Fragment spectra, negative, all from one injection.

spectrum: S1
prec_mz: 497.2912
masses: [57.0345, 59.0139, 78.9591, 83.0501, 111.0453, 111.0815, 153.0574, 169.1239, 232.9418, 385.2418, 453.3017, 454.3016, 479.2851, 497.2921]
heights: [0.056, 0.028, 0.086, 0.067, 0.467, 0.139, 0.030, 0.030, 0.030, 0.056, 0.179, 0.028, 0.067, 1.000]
annotation: ["C3H5O-", "C2H3O2-", null, "C5H7O-", "C6H7O2-", "C7H11O-", null, "C10H17O2-", null, null, "C29H41O4- (CO2 lost)", null, null, "C30H41O6- precursor"]
Interpretation: Likely formula C30H42O6 ([M-H]-, ion C30H41O6-). Energy setting: 27.5.
Candidates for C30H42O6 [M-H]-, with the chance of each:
- CC1(C2CCCCC2)CCC(O)C2(C)C1C1CC(C)(C#CCCC(=O)O1)C2(O)CCC1=CC(=O)OC1: 7%
- CC1=CCC(C(C)(O)C2CCC3(C)C4CCC5C(C)(C)C(=O)CCC5(C(=O)O)C4=CCC23C)OC1=O (in silico): 4%
- not listed: 89%

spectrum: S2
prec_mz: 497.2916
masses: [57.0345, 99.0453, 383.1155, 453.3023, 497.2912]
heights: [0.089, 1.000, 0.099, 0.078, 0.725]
annotation: ["C3H5O-", "C5H7O2-", null, "C29H41O4- (CO2 lost)", "C30H41O6- precursor"]
Interpretation: Likely formula C30H42O6 ([M-H]-, ion C30H41O6-). Energy setting: 27.5.

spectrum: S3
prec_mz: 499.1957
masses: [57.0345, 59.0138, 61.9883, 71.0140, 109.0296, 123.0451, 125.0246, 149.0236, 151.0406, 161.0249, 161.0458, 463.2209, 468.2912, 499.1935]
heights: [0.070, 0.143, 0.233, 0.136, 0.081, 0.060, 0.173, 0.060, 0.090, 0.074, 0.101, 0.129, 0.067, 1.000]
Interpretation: Losses from the precursor: HCl to 463.2209. Low-mass fragments fit 161.0458 C6H9O5-, 125.0246 C6H5O3-, 123.0451 C7H7O2-, 109.0296 C6H5O2-, 71.0140 C3H3O2-, 59.0138 C2H3O2-, 57.0345 C3H5O-. Commonly read as 161.0458 (hexose fragment), though other structures fit. Energy setting: 27.5.

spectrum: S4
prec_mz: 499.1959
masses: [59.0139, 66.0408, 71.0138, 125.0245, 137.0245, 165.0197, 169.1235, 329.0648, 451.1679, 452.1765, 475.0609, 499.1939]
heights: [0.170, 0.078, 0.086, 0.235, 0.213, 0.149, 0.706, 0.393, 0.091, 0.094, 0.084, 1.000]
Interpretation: Ranked ion formulas (unconfirmed): C20H36O12P-, score 0.64. Assuming C20H36O12P-: assigned ions: 329.0648 C10H18O10P-, 169.1235 C10H17O2-, 165.0197 C8H5O4-, 137.0245 C7H5O3-, 125.0245 C6H5O3-, 71.0138 C3H3O2-, 59.0139 C2H3O2-. Energy setting: 27.5.

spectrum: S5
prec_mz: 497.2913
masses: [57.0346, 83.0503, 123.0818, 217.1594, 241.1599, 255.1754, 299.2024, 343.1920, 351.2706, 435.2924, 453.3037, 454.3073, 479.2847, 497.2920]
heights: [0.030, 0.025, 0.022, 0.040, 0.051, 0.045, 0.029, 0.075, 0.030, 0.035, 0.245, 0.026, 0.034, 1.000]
annotation: ["C3H5O-", "C5H7O-", "C8H11O-", "C15H21O-", "C17H21O-", "C18H23O-", "C20H27O2- (C10H14O4 lost)", "C21H27O4- (C9H14O2 lost)", "C25H35O- (C5H6O5 lost)", "C29H39O3- (CH2O3 lost)", null, null, null, "C30H41O6- precursor"]
Interpretation: Likely formula C30H42O6 ([M-H]-, ion C30H41O6-). Energy setting: 27.5.
Candidates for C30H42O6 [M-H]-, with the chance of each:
- CC1=CCC(C(C)C2CC(O)C3(C)C4=C(C=C(C=CC(=O)O)C(C(C)(C)O)CC4)CCC23C)OC1=O (in silico): 5%
- CC1=CCC(C(C)C2CCC3(C)C4C(=O)CC(C(C)(C)O)C5(C=CC(=O)O)CC45CCC23C)OC1=O (in silico): 4%
- CC1=CCC(C(C)C2CCC3(C)C4=C(CCC23C)C2OC2(C=CC(=O)O)C(C(C)(C)O)CC4)OC1=O (in silico): 3%
- not listed: 88%

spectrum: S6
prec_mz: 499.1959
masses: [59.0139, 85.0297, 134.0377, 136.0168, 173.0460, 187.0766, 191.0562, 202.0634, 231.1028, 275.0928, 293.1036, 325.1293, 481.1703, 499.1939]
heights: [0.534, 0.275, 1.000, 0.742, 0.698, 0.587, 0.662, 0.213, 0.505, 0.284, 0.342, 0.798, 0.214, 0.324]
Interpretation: Ranked ion formulas (unconfirmed): C27H31O9-, score 0.27. Low-mass fragments fit 173.0460 C7H9O5-, 85.0297 C4H5O2-, 59.0139 C2H3O2-. Energy setting: 27.5.

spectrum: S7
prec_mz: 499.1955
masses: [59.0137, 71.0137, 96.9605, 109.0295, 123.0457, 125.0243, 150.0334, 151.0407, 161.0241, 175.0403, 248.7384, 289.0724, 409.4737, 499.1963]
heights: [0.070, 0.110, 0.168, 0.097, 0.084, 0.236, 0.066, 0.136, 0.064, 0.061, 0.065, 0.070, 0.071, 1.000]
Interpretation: Low-mass fragments fit 125.0243 C6H5O3-, 123.0457 C7H7O2-, 109.0295 C6H5O2-, 71.0137 C3H3O2-, 59.0137 C2H3O2-. Energy setting: 27.5.

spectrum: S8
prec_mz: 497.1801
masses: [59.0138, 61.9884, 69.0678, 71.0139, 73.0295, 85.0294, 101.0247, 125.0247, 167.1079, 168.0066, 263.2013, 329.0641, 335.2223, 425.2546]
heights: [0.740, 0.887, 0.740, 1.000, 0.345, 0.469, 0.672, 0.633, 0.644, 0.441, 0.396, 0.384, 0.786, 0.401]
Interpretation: Low-mass fragments fit 125.0247 C6H5O3-, 101.0247 C4H5O3-, 85.0294 C4H5O2-, 73.0295 C3H5O2-, 71.0139 C3H3O2-, 59.0138 C2H3O2-. Energy setting: 27.5.

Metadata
Organism listed for the study: Schisandra chinensis
Mass spectrometer: Q Exactive
Dataset: Reference metabolome of Schisandra chinensis, several tissues, redundant spectra removed
